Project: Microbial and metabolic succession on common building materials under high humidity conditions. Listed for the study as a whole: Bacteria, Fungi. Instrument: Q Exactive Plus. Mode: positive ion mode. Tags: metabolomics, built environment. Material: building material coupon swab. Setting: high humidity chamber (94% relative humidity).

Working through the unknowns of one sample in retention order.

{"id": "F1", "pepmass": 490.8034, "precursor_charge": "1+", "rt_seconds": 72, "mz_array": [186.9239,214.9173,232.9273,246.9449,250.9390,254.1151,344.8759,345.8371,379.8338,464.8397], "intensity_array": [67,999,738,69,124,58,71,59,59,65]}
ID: Reads as inorganic or metal-containing ion.

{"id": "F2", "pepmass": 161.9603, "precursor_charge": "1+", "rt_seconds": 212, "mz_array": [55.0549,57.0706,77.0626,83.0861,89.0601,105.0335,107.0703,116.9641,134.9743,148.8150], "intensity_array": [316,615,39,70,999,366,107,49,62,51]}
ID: Formula: undetermined. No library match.

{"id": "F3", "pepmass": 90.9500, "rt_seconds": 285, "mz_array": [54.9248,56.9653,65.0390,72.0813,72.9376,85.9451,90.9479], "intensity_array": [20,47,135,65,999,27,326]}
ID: Reads as inorganic or metal-containing ion.

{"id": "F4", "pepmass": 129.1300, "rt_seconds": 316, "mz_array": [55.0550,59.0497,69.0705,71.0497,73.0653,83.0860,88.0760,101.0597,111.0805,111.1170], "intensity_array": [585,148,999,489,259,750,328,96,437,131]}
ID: By mass alone: 55.0550 C4H7+. Formula: undetermined. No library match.

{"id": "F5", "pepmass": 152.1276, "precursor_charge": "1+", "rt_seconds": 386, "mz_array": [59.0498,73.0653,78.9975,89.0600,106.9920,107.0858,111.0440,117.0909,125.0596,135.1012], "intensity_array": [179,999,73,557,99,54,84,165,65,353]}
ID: Tentatively 2-(2-Ethoxyethoxy)ethanol, CCOCCOCCO or a related isomer (C6H14O3, [M+NH4]+). Class: Organooxygen compounds.
Structure candidates for C6H14O3 [M+NH4]+, most likely first: 2-(2-Ethoxyethoxy)ethanol, CCOCCOCCO 0.50; not listed 0.50
Fragment ions: 59.0498: C3H7O+ (C3H11NO2 lost); 73.0653: C4H9O+ (C2H9NO2 lost); 89.0600: C4H9O2+ (C2H9NO lost); 117.0909: C6H13O2+ (H2O + NH3 lost); 135.1012: C6H15O3+ (NH3 lost)

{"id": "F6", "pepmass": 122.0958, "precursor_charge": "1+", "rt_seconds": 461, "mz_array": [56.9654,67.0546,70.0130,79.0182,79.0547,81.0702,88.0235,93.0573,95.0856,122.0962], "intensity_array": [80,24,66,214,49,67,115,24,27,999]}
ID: Ion formula C8H12N+; adduct and structure open.

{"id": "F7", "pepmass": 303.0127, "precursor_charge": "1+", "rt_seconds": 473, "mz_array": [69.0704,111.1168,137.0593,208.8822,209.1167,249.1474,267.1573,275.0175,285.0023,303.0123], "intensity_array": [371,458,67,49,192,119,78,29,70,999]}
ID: Mass differences fit H2O to 285.0023. By mass alone: 69.0704 C5H9+. Formula: undetermined. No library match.

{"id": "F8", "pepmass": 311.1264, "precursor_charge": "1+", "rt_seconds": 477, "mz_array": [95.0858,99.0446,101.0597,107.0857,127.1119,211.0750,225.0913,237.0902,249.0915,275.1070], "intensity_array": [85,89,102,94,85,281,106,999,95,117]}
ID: C19H19O4+; most likely C19H18O4 as [M+H]+. No structure assigned.
Structure candidates for C19H18O4 [M+H]+, most likely first: O=C1CCc2ccc(O)c(c2)-c2cc(ccc2O)CCC2OC12 0.09; O=C1C=CC(O)Cc2ccc(O)c(c2)-c2cc(ccc2O)CC1 0.07; O=C1C=CCCc2ccc(O)c(c2)-c2cc(ccc2O)CC1O 0.05; O=C1Cc2ccc(O)c(c2)-c2cc(ccc2O)CCCC2OC12 0.05; not listed 0.74
Fragment ions: 95.0858: C7H11+; 99.0446: C5H7O2+; 101.0597: C5H9O2+; 107.0857: C8H11+; 211.0750: C14H11O2+; 225.0913: C15H13O2+ (C4H6O2 lost); 237.0902: C16H13O2+ (C3H6O2 lost); 249.0915: C17H13O2+ (C2H6O2 lost); 275.1070: C19H15O2+ (2 H2O lost)

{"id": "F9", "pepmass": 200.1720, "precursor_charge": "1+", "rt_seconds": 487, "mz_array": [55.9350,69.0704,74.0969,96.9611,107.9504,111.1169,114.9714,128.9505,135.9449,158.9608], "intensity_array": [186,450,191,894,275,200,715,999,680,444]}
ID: Ion formula C12H23O2+; adduct and structure open. What was isolated is the M+1 isotope of that ion.

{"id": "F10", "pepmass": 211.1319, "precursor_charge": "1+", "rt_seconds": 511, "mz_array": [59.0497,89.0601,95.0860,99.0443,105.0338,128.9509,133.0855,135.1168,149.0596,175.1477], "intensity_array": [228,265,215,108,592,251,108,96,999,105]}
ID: C12H19O3+; most likely C12H18O3 as [M+H]+. No structure assigned.
Fragment ions: 59.0497: C3H7O+; 95.0860: C7H11+; 99.0443: C5H7O2+; 105.0338: C7H5O+; 135.1168: C10H15+ (C2H4O3 lost); 149.0596: C9H9O2+ (C3H10O lost)

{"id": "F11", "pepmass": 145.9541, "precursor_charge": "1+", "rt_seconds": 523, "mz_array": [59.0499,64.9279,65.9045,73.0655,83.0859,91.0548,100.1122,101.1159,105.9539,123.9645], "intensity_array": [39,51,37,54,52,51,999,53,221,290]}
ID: Formula: undetermined. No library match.

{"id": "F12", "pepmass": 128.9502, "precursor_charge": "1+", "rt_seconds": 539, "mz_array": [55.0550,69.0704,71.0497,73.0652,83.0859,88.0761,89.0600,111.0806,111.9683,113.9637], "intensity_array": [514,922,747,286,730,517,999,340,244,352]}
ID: Formula: undetermined. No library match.

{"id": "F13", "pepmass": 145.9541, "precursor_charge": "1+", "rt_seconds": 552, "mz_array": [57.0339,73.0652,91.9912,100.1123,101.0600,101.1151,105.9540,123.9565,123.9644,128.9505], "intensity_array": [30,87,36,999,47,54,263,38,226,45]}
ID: Formula: undetermined. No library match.

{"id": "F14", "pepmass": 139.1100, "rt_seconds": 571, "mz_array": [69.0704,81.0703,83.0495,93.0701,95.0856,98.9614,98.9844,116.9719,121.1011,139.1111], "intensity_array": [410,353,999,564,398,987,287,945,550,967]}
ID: By mass alone: 121.1011 C9H13+, 95.0856 C7H11+, 93.0701 C7H9+, 81.0703 C6H9+, 69.0704 C5H9+. Formula: undetermined. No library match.

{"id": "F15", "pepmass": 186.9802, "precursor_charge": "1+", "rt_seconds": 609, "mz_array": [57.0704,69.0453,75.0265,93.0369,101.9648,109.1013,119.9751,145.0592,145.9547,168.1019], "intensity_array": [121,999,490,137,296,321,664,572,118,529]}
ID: Formula: undetermined. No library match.

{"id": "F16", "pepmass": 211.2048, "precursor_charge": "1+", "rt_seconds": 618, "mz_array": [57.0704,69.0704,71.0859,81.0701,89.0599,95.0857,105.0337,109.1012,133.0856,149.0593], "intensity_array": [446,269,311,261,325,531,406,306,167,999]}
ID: Ion formula C14H27O+; adduct and structure open. Class: Fatty Acyls.
Structure candidates for C14H28O2 [M+H-H2O]+, most likely first: Myristic acid, CCCCCCCCCCCCCC(=O)O 0.23; 1-hydroxytetradecan-4-one, CCCCCCCCCCC(=O)CCCO 0.10; Ethyl dodecanoate, CCCCCCCCCCCC(=O)OCC 0.09; 2-hydroxytetradecan-5-one, CCCCCCCCCC(=O)CCC(C)O 0.07; not listed 0.51
Fragment ions: 57.0704: C4H9+; 69.0704: C5H9+; 71.0859: C5H11+; 81.0701: C6H9+; 95.0857: C7H11+; 109.1012: C8H13+

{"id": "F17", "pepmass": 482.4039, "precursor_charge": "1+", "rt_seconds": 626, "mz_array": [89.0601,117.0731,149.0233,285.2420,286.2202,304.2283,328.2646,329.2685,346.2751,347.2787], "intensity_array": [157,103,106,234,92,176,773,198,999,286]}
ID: Tentative composition C25H56NO7+. Much of the strong signal is not assigned to this ion.

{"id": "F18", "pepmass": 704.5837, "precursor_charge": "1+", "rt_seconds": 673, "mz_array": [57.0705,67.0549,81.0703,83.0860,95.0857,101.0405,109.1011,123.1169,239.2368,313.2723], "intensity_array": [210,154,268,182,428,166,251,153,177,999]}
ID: By mass alone: 123.1169 C9H15+, 109.1011 C8H13+, 95.0857 C7H11+, 83.0860 C6H11+, 81.0703 C6H9+, 67.0549 C5H7+, 57.0705 C4H9+. Formula: undetermined. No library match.

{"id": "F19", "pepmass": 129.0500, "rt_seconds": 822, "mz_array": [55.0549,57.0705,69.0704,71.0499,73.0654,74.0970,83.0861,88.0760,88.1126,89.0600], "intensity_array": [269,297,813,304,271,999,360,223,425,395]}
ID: By mass alone: 69.0704 C5H9+, 55.0549 C4H7+. Formula: undetermined. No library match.

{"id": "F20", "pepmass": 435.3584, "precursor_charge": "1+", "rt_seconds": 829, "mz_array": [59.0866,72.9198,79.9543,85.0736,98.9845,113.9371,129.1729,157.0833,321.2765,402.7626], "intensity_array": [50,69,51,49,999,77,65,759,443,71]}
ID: [M+H]+ of C24H51O4P; best candidate, uncertain: Tris(2-ethylhexyl)phosphate, CCCCC(CC)COP(=O)(OCC(CC)CCCC)OCC(CC)CCCC.

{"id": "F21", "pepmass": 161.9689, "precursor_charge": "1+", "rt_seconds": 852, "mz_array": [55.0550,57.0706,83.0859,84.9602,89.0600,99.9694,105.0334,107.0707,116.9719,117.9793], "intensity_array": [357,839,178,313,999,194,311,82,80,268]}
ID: Mass differences fit CO2 to 117.9793. Formula: undetermined. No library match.

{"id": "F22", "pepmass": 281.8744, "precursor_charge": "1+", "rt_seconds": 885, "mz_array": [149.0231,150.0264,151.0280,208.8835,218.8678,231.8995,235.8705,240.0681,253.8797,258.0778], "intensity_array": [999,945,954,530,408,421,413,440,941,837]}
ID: Mass differences fit CO to 253.8797, CH2O2 to 235.8705. Formula: undetermined. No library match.
